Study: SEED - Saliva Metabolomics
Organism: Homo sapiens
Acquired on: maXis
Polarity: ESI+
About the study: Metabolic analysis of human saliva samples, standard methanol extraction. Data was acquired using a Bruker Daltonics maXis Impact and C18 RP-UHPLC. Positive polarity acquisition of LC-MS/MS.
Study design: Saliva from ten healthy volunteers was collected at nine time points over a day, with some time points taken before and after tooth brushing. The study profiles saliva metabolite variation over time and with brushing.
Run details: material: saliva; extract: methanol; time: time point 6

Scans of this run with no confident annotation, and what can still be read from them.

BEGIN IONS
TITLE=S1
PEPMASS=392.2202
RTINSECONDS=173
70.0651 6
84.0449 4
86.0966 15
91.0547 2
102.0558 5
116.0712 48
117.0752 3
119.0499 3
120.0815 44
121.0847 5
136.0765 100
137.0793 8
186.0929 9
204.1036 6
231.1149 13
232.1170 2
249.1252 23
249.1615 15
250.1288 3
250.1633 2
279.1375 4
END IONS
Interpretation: Tentatively Tyr-Ile-Pro, CCC(C)C(NC(=O)C(N)Cc1ccc(O)cc1)C(=O)N1CCCC1C(=O)O or a related isomer (C20H29N3O5, [M+H]+). Likely class: Carboxylic acids and derivatives.
Assigned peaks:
m/z 136.0765 C8H10NO+
m/z 120.0815 C8H10N+
m/z 116.0712 C5H10NO2+
m/z 102.0558 C4H8NO2+
m/z 86.0966 C5H12N+
m/z 84.0449 C4H6NO+
m/z 70.0651 C4H8N+
Chance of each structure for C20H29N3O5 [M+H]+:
0.15 Tyr-Ile-Pro, CCC(C)C(NC(=O)C(N)Cc1ccc(O)cc1)C(=O)N1CCCC1C(=O)O
0.12 Leu-Tyr-Pro, CC(C)CC(N)C(=O)NC(Cc1ccc(O)cc1)C(=O)N1CCCC1C(=O)O
0.08 Tyr-Leu-Pro, CC(C)CC(NC(=O)C(N)Cc1ccc(O)cc1)C(=O)N1CCCC1C(=O)O
0.04 Ile-Tyr-Pro, CCC(C)C(N)C(=O)NC(Cc1ccc(O)cc1)C(=O)N1CCCC1C(=O)O
0.61 none of these

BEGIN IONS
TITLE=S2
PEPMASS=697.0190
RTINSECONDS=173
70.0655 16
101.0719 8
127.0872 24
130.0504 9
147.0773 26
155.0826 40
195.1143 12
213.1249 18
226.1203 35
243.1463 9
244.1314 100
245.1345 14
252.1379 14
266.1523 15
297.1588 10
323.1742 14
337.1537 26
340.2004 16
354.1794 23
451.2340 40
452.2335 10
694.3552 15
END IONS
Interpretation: Small ions: 130.0504 C5H8NO3+, 127.0872 C6H11N2O+, 101.0719 C4H9N2O+, 70.0655 C4H8N+. Possible markers: 70.0655 (proline immonium).

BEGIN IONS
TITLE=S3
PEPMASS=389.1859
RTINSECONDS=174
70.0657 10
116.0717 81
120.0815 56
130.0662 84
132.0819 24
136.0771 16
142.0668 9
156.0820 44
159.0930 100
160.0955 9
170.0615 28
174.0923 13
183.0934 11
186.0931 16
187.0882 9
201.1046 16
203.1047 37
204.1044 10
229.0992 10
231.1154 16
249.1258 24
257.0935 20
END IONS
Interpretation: Small ions: 120.0815 C8H10N+, 70.0657 C4H8N+. Possible markers: 120.0815 (phenylalanine immonium).

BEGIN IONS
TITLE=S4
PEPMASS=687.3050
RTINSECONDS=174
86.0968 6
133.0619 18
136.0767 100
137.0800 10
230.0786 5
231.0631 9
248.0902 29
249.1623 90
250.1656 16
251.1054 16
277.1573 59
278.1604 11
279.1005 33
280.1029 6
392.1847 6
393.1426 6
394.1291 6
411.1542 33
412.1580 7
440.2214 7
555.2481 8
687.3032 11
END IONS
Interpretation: Small ions: 136.0767 C8H10NO+, 86.0968 C5H12N+. Possible markers: 136.0767 (tyrosine immonium).

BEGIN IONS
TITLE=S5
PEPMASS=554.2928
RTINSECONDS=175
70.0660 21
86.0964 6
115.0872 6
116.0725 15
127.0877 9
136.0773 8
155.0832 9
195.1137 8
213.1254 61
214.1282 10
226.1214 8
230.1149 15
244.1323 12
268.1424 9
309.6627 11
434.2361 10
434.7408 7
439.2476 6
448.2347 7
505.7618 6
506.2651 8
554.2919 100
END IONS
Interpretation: Small ions: 115.0872 C5H11N2O+, 86.0964 C5H12N+, 70.0660 C4H8N+. Possible markers: 70.0660 (proline immonium).

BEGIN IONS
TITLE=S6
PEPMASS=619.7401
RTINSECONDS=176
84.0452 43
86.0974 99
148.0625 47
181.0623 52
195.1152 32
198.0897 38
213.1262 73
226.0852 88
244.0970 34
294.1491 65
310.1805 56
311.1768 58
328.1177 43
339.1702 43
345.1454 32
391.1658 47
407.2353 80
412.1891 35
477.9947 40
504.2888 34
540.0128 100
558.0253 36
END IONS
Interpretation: Small ions: 86.0974 C5H12N+, 84.0452 C4H6NO+. Possible markers: 86.0974 (leucine or isoleucine immonium), 84.0452 (glutamate or glutamine fragment).

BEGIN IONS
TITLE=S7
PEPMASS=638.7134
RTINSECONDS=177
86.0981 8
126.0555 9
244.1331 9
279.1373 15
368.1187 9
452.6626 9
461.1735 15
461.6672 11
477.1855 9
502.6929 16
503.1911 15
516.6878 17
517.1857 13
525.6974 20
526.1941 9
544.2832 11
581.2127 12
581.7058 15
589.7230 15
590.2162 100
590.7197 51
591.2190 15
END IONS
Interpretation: Small ions: 126.0555 C6H8NO2+.

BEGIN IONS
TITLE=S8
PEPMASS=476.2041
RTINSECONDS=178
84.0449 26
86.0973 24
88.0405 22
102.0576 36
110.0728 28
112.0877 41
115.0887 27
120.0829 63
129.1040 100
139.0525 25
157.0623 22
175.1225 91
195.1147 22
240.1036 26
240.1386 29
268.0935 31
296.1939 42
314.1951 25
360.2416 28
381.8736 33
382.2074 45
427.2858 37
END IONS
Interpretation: Small ions: 86.0973 C5H12N+, 84.0449 C4H6NO+. Possible markers: 86.0973 (leucine or isoleucine immonium), 84.0449 (glutamate or glutamine fragment).

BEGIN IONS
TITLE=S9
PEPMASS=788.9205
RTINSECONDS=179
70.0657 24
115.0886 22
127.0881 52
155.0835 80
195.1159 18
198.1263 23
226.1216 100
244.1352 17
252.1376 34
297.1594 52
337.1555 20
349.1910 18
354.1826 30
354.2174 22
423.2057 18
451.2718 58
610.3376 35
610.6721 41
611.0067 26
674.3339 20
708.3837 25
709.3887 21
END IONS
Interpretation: Small ions: 70.0657 C4H8N+. Possible markers: 70.0657 (proline immonium).

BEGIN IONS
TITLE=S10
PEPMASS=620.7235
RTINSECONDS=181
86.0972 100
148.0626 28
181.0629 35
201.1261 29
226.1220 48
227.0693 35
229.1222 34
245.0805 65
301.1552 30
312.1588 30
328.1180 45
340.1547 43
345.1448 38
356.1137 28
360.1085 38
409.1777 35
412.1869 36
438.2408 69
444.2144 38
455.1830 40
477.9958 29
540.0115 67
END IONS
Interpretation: Reads as inorganic or metal-containing ion. This scan alone may not settle the call.

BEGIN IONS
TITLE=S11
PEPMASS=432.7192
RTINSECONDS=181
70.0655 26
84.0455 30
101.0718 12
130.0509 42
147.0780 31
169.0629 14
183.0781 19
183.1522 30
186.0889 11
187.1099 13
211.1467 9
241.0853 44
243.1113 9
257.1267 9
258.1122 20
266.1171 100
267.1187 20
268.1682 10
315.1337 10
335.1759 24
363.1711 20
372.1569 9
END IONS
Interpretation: Small ions: 130.0509 C5H8NO3+, 101.0718 C4H9N2O+, 70.0655 C4H8N+. Possible markers: 70.0655 (proline immonium).

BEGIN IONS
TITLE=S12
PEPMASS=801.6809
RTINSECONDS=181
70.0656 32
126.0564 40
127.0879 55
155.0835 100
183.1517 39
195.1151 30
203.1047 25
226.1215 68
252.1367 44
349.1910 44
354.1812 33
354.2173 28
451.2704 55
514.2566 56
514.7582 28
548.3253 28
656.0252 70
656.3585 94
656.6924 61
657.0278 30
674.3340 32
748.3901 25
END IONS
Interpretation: Small ions: 70.0656 C4H8N+. Possible markers: 70.0656 (proline immonium).

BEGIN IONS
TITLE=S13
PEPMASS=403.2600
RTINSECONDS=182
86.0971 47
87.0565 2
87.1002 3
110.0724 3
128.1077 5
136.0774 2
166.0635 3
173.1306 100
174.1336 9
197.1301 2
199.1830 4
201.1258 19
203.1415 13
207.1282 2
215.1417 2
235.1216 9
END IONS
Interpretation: Small ions: 128.1077 C7H14NO+, 86.0971 C5H12N+. Possible markers: 86.0971 (leucine or isoleucine immonium).

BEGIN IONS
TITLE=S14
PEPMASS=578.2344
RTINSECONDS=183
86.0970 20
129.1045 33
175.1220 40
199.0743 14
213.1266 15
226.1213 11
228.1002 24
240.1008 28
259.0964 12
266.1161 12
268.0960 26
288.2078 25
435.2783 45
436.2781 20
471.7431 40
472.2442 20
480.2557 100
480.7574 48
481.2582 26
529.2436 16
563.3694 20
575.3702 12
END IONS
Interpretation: Mass differences fit H3PO4 to 480.2557. Small ions: 86.0970 C5H12N+. Possible markers: 86.0970 (leucine or isoleucine immonium).

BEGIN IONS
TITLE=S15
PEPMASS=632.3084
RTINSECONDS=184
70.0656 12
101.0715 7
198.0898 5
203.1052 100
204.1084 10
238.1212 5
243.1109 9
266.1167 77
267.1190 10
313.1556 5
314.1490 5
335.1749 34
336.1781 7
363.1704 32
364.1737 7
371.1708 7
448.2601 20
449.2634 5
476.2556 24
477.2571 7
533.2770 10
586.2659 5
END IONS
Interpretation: Small ions: 101.0715 C4H9N2O+, 70.0656 C4H8N+.

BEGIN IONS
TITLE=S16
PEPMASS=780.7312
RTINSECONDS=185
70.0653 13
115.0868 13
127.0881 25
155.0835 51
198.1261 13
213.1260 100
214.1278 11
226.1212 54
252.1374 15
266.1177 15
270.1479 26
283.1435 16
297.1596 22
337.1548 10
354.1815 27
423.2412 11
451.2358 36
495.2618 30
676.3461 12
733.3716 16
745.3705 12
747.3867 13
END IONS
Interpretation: Small ions: 115.0868 C5H11N2O+, 70.0653 C4H8N+.

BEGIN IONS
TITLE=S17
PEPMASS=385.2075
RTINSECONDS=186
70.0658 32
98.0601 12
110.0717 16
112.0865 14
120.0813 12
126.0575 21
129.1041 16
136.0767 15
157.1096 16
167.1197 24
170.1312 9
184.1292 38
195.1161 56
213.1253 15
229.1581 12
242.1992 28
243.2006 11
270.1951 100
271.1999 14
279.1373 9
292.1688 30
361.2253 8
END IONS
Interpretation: Small ions: 136.0767 C8H10NO+, 120.0813 C8H10N+, 112.0865 C5H10N3+, 70.0658 C4H8N+. Possible markers: 136.0767 (tyrosine immonium), 70.0658 (proline immonium).

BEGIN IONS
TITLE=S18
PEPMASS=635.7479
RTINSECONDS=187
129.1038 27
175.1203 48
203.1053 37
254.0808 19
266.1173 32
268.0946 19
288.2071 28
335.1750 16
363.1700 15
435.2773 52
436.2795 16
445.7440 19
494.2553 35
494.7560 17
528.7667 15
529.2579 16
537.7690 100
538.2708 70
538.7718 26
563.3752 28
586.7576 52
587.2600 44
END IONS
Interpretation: Mass differences fit H3PO4 to 537.7690.

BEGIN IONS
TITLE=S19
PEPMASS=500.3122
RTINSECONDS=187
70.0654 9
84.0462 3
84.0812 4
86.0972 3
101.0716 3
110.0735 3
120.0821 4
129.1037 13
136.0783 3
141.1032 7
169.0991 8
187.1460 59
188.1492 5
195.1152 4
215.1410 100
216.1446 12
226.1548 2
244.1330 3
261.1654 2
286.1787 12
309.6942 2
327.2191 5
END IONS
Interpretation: Likely formula C23H41N5O7 ([M+H]+, ion C23H42N5O7+).
Assigned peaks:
m/z 215.1410 C13H17N3+•
m/z 141.1032 C7H13N2O+
m/z 70.0654 C4H8N+

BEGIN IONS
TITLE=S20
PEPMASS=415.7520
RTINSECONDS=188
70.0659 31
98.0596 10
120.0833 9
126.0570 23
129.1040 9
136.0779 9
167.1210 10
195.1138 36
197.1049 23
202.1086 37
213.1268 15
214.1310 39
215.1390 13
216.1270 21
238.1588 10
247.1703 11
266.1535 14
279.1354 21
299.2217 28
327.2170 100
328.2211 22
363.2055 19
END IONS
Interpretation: Small ions: 70.0659 C4H8N+. Possible markers: 70.0659 (proline immonium).

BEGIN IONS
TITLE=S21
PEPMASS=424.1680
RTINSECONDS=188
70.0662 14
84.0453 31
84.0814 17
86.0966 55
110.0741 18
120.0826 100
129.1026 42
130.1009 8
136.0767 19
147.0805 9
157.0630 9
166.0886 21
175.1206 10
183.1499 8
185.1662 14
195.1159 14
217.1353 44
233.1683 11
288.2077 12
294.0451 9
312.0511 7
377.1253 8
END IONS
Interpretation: Small ions: 136.0767 C8H10NO+, 86.0966 C5H12N+, 84.0814 C5H10N+, 84.0453 C4H6NO+. Possible markers: 136.0767 (tyrosine immonium), 86.0966 (leucine or isoleucine immonium), 84.0814 (lysine or pipecolate immonium).

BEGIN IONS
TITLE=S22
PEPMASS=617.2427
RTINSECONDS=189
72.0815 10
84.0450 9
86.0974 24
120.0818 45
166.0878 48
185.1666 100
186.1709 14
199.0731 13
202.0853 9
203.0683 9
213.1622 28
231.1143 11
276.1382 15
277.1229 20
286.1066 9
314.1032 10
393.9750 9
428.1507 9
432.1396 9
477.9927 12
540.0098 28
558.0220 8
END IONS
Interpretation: Small ions: 120.0818 C8H10N+, 86.0974 C5H12N+, 84.0450 C4H6NO+, 72.0815 C4H10N+. Possible markers: 120.0818 (phenylalanine immonium), 86.0974 (leucine or isoleucine immonium).
